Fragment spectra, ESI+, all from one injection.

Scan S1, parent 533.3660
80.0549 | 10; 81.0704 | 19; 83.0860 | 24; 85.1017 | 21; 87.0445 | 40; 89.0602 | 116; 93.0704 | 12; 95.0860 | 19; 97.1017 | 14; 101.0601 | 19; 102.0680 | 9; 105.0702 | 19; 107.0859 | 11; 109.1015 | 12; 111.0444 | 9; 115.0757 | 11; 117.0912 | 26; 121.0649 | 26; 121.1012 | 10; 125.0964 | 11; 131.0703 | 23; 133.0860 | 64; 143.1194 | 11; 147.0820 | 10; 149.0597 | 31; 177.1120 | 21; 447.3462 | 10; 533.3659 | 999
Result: [M+Na]+ of C26H54O9; a weak lead is CCCCCCCCCCOCCOCCOCCOCCOCCOCCOCCOCCO or something close to it. Class: Organooxygen compounds. This ion alone may not settle the call. Estimated probability 0.52. RT = 5.2 min.
Fragment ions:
- 533.3659 = C26H54NaO9+ precursor
- 149.0597 = C9H9O2+
- 131.0703 = C6H11O3+
- 125.0964 = C8H13O+
- 121.1012 = C9H13+
- 121.0649 = C8H9O+
- 117.0912 = C6H13O2+
- 115.0757 = C6H11O2+
- 111.0444 = C6H7O2+
- 109.1015 = C8H13+
- 107.0859 = C8H11+
- 105.0702 = C8H9+
- 101.0601 = C5H9O2+
- 97.1017 = C7H13+
- 95.0860 = C7H11+
- 93.0704 = C7H9+
- 89.0602 = C4H9O2+
- 87.0445 = C4H7O2+
- 85.1017 = C6H13+
- 83.0860 = C6H11+
- 81.0704 = C6H9+

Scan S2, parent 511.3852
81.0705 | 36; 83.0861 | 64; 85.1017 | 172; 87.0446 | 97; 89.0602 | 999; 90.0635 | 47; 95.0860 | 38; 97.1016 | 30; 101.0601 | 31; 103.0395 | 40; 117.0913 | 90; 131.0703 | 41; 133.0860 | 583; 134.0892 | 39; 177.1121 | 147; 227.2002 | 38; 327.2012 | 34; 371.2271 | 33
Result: Ion formula probably C26H55O9+. Estimated probability 0.64. RT = 5.2 min.
Candidates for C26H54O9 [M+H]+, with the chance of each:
- CCCCCCCCCCOCCOCCOCCOCCOCCOCCOCCOCCO, p=0.32
- CC(C)CCCCCCCOCCOCCOCCOCCOCCOCCOCCOCCO, p=0.03
- none of these, p=0.65
Fragment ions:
- 131.0703 = C6H11O3+
- 117.0913 = C6H13O2+
- 89.0602 = C4H9O2+
- 87.0446 = C4H7O2+
- 85.1017 = C6H13+
- 83.0861 = C6H11+

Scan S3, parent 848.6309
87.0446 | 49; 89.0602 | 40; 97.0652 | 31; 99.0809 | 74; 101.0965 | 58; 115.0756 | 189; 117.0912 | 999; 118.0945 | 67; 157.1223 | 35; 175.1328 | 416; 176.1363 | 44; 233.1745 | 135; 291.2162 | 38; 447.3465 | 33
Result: Likely CC(O)COC(C)COC(C)COC(C)COC(C)COC(C)COC(C)COC(C)COC(C)COC(C)COC(C)COC(C)COC(C)COC(C)CO (C42H86O15, [M+NH4]+). Class: Organooxygen compounds. Estimated probability 0.78. RT = 5.2 min.
Candidates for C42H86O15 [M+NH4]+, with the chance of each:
- CC(O)COC(C)COC(C)COC(C)COC(C)COC(C)COC(C)COC(C)COC(C)COC(C)COC(C)COC(C)COC(C)COC(C)CO, p=0.78
- none of these, p=0.22
Fragment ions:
- 233.1745 = C12H25O4+
- 175.1328 = C9H19O3+
- 117.0912 = C6H13O2+
- 115.0756 = C6H11O2+
- 101.0965 = C6H13O+
- 99.0809 = C6H11O+
- 87.0446 = C4H7O2+

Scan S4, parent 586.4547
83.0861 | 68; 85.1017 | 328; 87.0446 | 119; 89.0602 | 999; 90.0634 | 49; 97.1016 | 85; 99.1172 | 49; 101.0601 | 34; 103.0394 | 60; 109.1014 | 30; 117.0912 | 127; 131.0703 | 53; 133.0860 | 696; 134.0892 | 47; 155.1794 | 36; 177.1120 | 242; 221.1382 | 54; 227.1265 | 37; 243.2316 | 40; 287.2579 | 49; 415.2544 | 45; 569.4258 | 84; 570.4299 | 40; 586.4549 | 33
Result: [M+NH4]+ of C29H60O10; a weak lead is CCCCCCCCCCCOCCOCCOCCOCCOCCOCCOCCOCCOCCO or something close to it. Class: Organooxygen compounds. Estimated probability 0.59. RT = 5.2 min.
Candidates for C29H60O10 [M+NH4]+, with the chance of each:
- CCCCCCCCCCCOCCOCCOCCOCCOCCOCCOCCOCCOCCO, p=0.59
- none of these, p=0.41
Fragment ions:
- 586.4549 = C29H64NO10+ precursor
- 569.4258 = C29H61O10+ (NH3 lost)
- 415.2544 = C18H39O10+ (C11H25N lost)
- 287.2579 = C17H35O3+
- 221.1382 = C10H21O5+
- 131.0703 = C6H11O3+
- 117.0912 = C6H13O2+
- 103.0394 = C4H7O3+
- 99.1172 = C7H15+
- 97.1016 = C7H13+
- 89.0602 = C4H9O2+
- 87.0446 = C4H7O2+
- 85.1017 = C6H13+
- 83.0861 = C6H11+

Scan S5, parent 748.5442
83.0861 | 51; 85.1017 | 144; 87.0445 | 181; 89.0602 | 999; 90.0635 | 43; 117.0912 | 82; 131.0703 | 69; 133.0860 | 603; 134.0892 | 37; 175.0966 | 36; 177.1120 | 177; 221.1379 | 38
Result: Likely formula C36H74O14 ([M+NH4]+, ion C36H78NO14+). A better scan would help confirm this. Estimated probability 0.71. RT = 5.2 min.
Candidates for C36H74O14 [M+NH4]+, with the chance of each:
- CCCCCCCCCCOCCOCCOCCOCCOCCOCCOCCOCCOCCOCCOCCOCCOCCO, p=0.24
- none of these, p=0.76
Fragment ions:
- 131.0703 = C6H11O3+
- 117.0912 = C6H13O2+
- 89.0602 = C4H9O2+
- 87.0445 = C4H7O2+
- 85.1017 = C6H13+
- 83.0861 = C6H11+

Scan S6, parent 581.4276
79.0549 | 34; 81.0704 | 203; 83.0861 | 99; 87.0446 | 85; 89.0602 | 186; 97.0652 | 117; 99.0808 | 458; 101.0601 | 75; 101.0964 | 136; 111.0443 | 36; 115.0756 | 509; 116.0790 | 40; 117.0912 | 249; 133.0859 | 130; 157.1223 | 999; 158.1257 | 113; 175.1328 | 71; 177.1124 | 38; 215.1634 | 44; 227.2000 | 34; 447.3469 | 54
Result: Likely formula C30H60O10 ([M+H]+, ion C30H61O10+). Estimated probability 0.79. RT = 5.2 min.
Candidates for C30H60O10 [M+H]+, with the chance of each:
- C=CCOCC(C)OCC(C)OCC(C)OCC(C)OCC(C)OCC(C)OCC(C)OCC(C)OCC(C)O (in silico), p=0.06
- 1,5,9,13,17,21,25,29,33,37-decaoxacyclotetracontane, C1COCCCOCCCOCCCOCCCOCCCOCCCOCCCOCCCOCCCOC1, p=0.05
- none of these, p=0.89
Fragment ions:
- 447.3469 = C28H47O4+ (C2H14O6 lost)
- 175.1328 = C9H19O3+
- 157.1223 = C9H17O2+
- 117.0912 = C6H13O2+
- 115.0756 = C6H11O2+
- 101.0964 = C6H13O+
- 101.0601 = C5H9O2+
- 99.0808 = C6H11O+
- 97.0652 = C6H9O+
- 89.0602 = C4H9O2+
- 87.0446 = C4H7O2+
- 83.0861 = C6H11+
- 81.0704 = C6H9+

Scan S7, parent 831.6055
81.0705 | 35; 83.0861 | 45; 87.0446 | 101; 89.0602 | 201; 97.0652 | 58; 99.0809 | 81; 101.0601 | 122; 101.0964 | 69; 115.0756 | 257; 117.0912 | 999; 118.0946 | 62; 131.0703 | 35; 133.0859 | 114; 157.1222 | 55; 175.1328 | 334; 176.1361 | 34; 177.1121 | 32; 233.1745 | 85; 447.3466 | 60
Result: [M+H]+ of C42H86O15; best candidate, uncertain: CC(O)COC(C)COC(C)COC(C)COC(C)COC(C)COC(C)COC(C)COC(C)COC(C)COC(C)COC(C)COC(C)COC(C)CO. Class: Organooxygen compounds. A better scan would help confirm this. Estimated probability 0.65. RT = 5.3 min.
Candidates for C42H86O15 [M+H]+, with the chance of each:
- CC(O)COC(C)COC(C)COC(C)COC(C)COC(C)COC(C)COC(C)COC(C)COC(C)COC(C)COC(C)COC(C)COC(C)CO, p=0.65
- OCCCOCCCOCCCOCCCOCCCOCCCOCCCOCCCOCCCOCCCOCCCOCCCOCCCOCCCO, p=0.03
- none of these, p=0.32
Fragment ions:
- 447.3466 = C28H47O4+
- 233.1745 = C12H25O4+
- 175.1328 = C9H19O3+
- 157.1222 = C9H17O2+
- 117.0912 = C6H13O2+
- 115.0756 = C6H11O2+
- 101.0964 = C6H13O+
- 101.0601 = C5H9O2+
- 99.0809 = C6H11O+
- 97.0652 = C6H9O+
- 89.0602 = C4H9O2+
- 87.0446 = C4H7O2+
- 83.0861 = C6H11+

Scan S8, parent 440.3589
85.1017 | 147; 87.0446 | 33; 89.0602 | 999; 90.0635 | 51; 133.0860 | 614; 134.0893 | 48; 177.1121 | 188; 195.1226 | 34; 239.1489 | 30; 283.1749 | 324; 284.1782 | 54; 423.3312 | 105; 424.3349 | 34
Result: [M+NH4]+ of C22H46O7; a weak lead is CCCCCCCCCCOCCOCCOCCOCCOCCOCCO or something close to it. Class: Organooxygen compounds. Estimated probability 0.51. RT = 5.2 min.
Candidates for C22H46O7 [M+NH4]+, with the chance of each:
- CCCCCCCCCCOCCOCCOCCOCCOCCOCCO, p=0.40
- CC(C)CCCCCCCOCCOCCOCCOCCOCCOCCO, p=0.06
- none of these, p=0.54
Fragment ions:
- 423.3312 = C22H47O7+ (NH3 lost)
- 283.1749 = C12H27O7+ (C10H23N lost)
- 89.0602 = C4H9O2+
- 85.1017 = C6H13+

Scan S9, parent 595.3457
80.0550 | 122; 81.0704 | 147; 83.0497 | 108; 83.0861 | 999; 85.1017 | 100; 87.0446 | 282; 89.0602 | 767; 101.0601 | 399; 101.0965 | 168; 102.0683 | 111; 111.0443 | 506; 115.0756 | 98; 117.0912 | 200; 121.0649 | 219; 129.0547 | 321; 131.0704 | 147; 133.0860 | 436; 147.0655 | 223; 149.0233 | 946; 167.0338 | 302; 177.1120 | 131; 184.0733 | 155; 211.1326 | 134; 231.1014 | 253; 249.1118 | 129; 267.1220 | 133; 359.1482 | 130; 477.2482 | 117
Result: Ion formula probably C30H52NaO10+. This ion alone may not settle the call. Estimated probability 0.64. RT = 5.3 min.
Fragment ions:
- 477.2482 = C24H38NaO8+ (C6H14O2 lost)
- 249.1118 = C14H17O4+
- 231.1014 = C14H15O3+
- 211.1326 = C12H19O3+
- 184.0733 = C9H12O4+•
- 167.0338 = C8H7O4+
- 149.0233 = C8H5O3+
- 147.0655 = C6H11O4+
- 131.0704 = C6H11O3+
- 129.0547 = C6H9O3+
- 121.0649 = C8H9O+
- 117.0912 = C6H13O2+
- 115.0756 = C6H11O2+
- 111.0443 = C6H7O2+
- 101.0965 = C6H13O+
- 101.0601 = C5H9O2+
- 89.0602 = C4H9O2+
- 87.0446 = C4H7O2+
- 85.1017 = C6H13+
- 83.0861 = C6H11+
- 83.0497 = C5H7O+
- 81.0704 = C6H9+

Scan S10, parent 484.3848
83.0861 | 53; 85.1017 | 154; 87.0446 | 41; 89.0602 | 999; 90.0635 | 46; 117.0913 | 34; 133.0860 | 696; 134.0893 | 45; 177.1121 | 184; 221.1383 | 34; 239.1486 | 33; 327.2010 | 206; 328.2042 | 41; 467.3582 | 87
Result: [M+NH4]+ of C24H50O8; a weak lead is CCCCCCCCCCOCCOCCOCCOCCOCCOCCOCCO or something close to it. Class: Organooxygen compounds. Estimated probability 0.50. RT = 5.2 min.
Candidates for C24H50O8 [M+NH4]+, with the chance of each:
- CCCCCCCCCCOCCOCCOCCOCCOCCOCCOCCO, p=0.50
- none of these, p=0.50
Fragment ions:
- 467.3582 = C24H51O8+ (NH3 lost)
- 327.2010 = C14H31O8+ (C10H23N lost)
- 89.0602 = C4H9O2+
- 87.0446 = C4H7O2+
- 85.1017 = C6H13+
- 83.0861 = C6H11+

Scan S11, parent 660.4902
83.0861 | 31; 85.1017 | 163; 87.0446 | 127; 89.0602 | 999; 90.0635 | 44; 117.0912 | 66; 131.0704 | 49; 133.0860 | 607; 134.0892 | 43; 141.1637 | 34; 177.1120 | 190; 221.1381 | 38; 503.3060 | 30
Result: [M+NH4]+ of C32H66O12; a weak lead is CCCCCCCCCCOCCOCCOCCOCCOCCOCCOCCOCCOCCOCCOCCO or something close to it. Class: Organooxygen compounds. Estimated probability 0.59. RT = 5.2 min.
Candidates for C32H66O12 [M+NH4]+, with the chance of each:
- CCCCCCCCCCOCCOCCOCCOCCOCCOCCOCCOCCOCCOCCOCCO, p=0.59
- none of these, p=0.41
Fragment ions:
- 131.0704 = C6H11O3+
- 117.0912 = C6H13O2+
- 89.0602 = C4H9O2+
- 87.0446 = C4H7O2+
- 85.1017 = C6H13+

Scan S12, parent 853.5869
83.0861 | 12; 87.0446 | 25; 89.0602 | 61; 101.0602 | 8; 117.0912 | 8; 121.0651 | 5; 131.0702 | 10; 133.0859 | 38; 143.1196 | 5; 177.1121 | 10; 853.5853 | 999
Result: [M+Na]+ of C42H86O15; best candidate, uncertain: CC(O)COC(C)COC(C)COC(C)COC(C)COC(C)COC(C)COC(C)COC(C)COC(C)COC(C)COC(C)COC(C)COC(C)CO. Class: Organooxygen compounds. This ion alone may not settle the call. Estimated probability 0.67. RT = 5.3 min.
Fragment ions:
- 853.5853 = C42H86NaO15+ precursor
- 131.0702 = C6H11O3+
- 121.0651 = C8H9O+
- 117.0912 = C6H13O2+
- 101.0602 = C5H9O2+
- 89.0602 = C4H9O2+
- 87.0446 = C4H7O2+
- 83.0861 = C6H11+

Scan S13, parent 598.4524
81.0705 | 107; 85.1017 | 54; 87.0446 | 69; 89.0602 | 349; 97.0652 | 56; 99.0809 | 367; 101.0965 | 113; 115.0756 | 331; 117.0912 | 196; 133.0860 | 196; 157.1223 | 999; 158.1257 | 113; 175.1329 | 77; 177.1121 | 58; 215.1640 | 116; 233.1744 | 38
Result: Likely formula C30H60O10 ([M+NH4]+, ion C30H64NO10+). Class: Organooxygen compounds. Estimated probability 0.88. RT = 5.2 min.
Candidates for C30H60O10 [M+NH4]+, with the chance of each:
- C=CCOCC(C)OCC(C)OCC(C)OCC(C)OCC(C)OCC(C)OCC(C)OCC(C)OCC(C)O (in silico), p=0.16
- C=CCOC(C)COC(C)COC(C)COC(C)COC(C)COC(C)COC(C)COC(C)COC(C)CO (in silico), p=0.04
- 1,5,9,13,17,21,25,29,33,37-decaoxacyclotetracontane, C1COCCCOCCCOCCCOCCCOCCCOCCCOCCCOCCCOCCCOC1, p=0.03
- none of these, p=0.77
Fragment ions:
- 215.1640 = C12H23O3+
- 175.1329 = C9H19O3+
- 157.1223 = C9H17O2+
- 117.0912 = C6H13O2+
- 115.0756 = C6H11O2+
- 101.0965 = C6H13O+
- 99.0809 = C6H11O+
- 97.0652 = C6H9O+
- 89.0602 = C4H9O2+
- 87.0446 = C4H7O2+
- 85.1017 = C6H13+
- 81.0705 = C6H9+

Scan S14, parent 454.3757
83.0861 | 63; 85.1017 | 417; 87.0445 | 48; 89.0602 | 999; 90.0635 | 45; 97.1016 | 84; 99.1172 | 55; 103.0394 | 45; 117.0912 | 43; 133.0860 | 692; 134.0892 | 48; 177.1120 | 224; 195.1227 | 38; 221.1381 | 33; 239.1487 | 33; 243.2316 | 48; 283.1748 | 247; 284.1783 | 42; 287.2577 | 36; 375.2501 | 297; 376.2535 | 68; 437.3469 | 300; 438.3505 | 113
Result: [M+NH4]+ of C23H48O7; a weak lead is CCCCCCCCCCCOCCOCCOCCOCCOCCOCCO or something close to it. Class: Organooxygen compounds. Estimated probability 0.65. RT = 5.3 min.
Candidates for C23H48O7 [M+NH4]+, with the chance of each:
- CCCCCCCCCCCOCCOCCOCCOCCOCCOCCO, p=0.65
- none of these, p=0.35
Fragment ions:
- 437.3469 = C23H49O7+ (NH3 lost)
- 283.1748 = C12H27O7+ (C11H25N lost)
- 243.2316 = C15H31O2+
- 117.0912 = C6H13O2+
- 103.0394 = C4H7O3+
- 99.1172 = C7H15+
- 97.1016 = C7H13+
- 89.0602 = C4H9O2+
- 87.0445 = C4H7O2+
- 85.1017 = C6H13+
- 83.0861 = C6H11+

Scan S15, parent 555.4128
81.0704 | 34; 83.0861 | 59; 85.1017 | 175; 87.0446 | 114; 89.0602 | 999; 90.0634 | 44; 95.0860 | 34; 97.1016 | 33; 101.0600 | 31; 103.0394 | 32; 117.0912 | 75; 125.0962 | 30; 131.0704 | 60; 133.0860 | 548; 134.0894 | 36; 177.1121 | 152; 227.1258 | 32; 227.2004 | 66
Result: Fragments with one fitting formula: 117.0912 C6H13O2+, 89.0602 C4H9O2+, 87.0446 C4H7O2+, 85.1017 C6H13+, 83.0861 C6H11+. Possible markers: 89.0602 (polyethylene glycol unit). Tentative formulas, best first: C27H60N2O7P+, score 0.11. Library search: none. RT = 5.2 min

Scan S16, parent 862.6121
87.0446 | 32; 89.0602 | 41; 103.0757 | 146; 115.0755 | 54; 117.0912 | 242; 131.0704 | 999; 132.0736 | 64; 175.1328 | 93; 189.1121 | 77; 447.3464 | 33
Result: Ion formula probably C42H88NO16+. Estimated probability 0.57. RT = 5.2 min.
Candidates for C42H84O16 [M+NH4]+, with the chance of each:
- CC(O)COC(C)COC(C)COC(C)COC(C)COC(C)COC(C)COC(C)COC(C)COC(C)COC(C)COC(C)COC(C)COC(C)C(=O)O (in silico), p=0.08
- CC(O)COC(C)COC(C)COC(C)COC(C)COC(C)COC(C)COC(C)COC(C)COC(C)COC(C)COC(C)COC(C)COCCC(=O)O, p=0.05
- none of these, p=0.87
Fragment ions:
- 189.1121 = C9H17O4+
- 175.1328 = C9H19O3+
- 131.0704 = C6H11O3+
- 117.0912 = C6H13O2+
- 115.0755 = C6H11O2+
- 103.0757 = C5H11O2+
- 89.0602 = C4H9O2+

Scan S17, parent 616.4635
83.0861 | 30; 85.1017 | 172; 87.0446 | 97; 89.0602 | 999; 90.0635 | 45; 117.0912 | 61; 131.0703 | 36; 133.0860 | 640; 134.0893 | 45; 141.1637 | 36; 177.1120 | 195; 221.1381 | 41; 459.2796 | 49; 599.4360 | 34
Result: [M+NH4]+ of C30H62O11; a weak lead is CCCCCCCCCCOCCOCCOCCOCCOCCOCCOCCOCCOCCOCCO or something close to it. Class: Organooxygen compounds. Estimated probability 0.60. RT = 5.2 min.
Candidates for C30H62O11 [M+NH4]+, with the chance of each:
- CCCCCCCCCCOCCOCCOCCOCCOCCOCCOCCOCCOCCOCCO, p=0.60
- none of these, p=0.40
Fragment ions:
- 459.2796 = C20H43O11+ (C10H23N lost)
- 221.1381 = C10H21O5+
- 117.0912 = C6H13O2+
- 89.0602 = C4H9O2+
- 87.0446 = C4H7O2+
- 85.1017 = C6H13+

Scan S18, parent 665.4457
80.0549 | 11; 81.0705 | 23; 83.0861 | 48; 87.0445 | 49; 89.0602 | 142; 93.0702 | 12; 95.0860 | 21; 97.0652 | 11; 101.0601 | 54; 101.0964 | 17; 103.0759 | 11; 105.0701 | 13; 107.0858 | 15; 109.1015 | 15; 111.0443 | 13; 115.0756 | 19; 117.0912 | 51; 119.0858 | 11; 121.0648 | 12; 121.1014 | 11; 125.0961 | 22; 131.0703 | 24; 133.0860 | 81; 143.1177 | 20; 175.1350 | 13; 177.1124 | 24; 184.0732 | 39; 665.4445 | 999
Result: Likely formula C32H66O12 ([M+Na]+, ion C32H66NaO12+). Class: Organooxygen compounds. This ion alone may not settle the call. Estimated probability 0.83. RT = 5.2 min.
Fragment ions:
- 665.4445 = C32H66NaO12+ precursor
- 184.0732 = C9H12O4+•
- 131.0703 = C6H11O3+
- 125.0961 = C8H13O+
- 121.1014 = C9H13+
- 121.0648 = C8H9O+
- 119.0858 = C9H11+
- 117.0912 = C6H13O2+
- 115.0756 = C6H11O2+
- 111.0443 = C6H7O2+
- 109.1015 = C8H13+
- 107.0858 = C8H11+
- 105.0701 = C8H9+
- 103.0759 = C5H11O2+
- 101.0964 = C6H13O+
- 101.0601 = C5H9O2+
- 97.0652 = C6H9O+
- 95.0860 = C7H11+
- 93.0702 = C7H9+
- 89.0602 = C4H9O2+
- 87.0445 = C4H7O2+
- 83.0861 = C6H11+
- 81.0705 = C6H9+

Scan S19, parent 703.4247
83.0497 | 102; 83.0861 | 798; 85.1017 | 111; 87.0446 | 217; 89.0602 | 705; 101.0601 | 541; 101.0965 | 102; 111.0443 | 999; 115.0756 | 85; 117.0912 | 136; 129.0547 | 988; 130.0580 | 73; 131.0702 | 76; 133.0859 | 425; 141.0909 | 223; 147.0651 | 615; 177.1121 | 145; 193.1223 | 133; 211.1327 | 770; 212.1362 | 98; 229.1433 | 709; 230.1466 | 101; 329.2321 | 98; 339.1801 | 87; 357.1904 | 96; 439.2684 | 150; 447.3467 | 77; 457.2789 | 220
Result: Ion formula probably C36H63O13+. This ion alone may not settle the call. Estimated probability 0.68. RT = 5.2 min.
Fragment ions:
- 457.2789 = C24H41O8+
- 447.3467 = C28H47O4+
- 439.2684 = C24H39O7+
- 357.1904 = C18H29O7+
- 339.1801 = C18H27O6+
- 329.2321 = C18H33O5+
- 229.1433 = C12H21O4+
- 211.1327 = C12H19O3+
- 193.1223 = C12H17O2+
- 147.0651 = C6H11O4+
- 141.0909 = C8H13O2+
- 131.0702 = C6H11O3+
- 129.0547 = C6H9O3+
- 117.0912 = C6H13O2+
- 115.0756 = C6H11O2+
- 111.0443 = C6H7O2+
- 101.0965 = C6H13O+
- 101.0601 = C5H9O2+
- 89.0602 = C4H9O2+
- 87.0446 = C4H7O2+
- 85.1017 = C6H13+
- 83.0861 = C6H11+
- 83.0497 = C5H7O+

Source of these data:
Listed for the study as a whole: Homo sapiens, environmental samples
Instrument: Orbitrap (Q-Exactive)
Preparation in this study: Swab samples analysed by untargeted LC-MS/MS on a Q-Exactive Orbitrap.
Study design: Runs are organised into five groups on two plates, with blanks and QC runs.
Material: swab
